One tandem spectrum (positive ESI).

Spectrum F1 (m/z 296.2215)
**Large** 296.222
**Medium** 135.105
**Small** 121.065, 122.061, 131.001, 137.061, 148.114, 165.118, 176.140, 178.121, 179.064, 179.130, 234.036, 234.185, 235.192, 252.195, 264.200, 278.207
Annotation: Candidate ion formulas, none certain: C17H30NO3+, score 0.85. If right, neutral C17H29NO3, [M+H]+. If C17H30NO3+: assigned ions: 234.185 C15H24NO+, 137.061 C8H9O2+, 122.061 C7H8NO+, 121.065 C8H9O+. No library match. It comes off at 2.6 min.

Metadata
Species: Ceratotherium simum simum
Mass spectrometer: maXis
Study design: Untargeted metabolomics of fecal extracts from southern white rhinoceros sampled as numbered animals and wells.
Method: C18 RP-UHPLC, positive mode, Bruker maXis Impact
Material: feces
Extract: methanol
Dataset: SD Zoo - TheWilds - Maxis
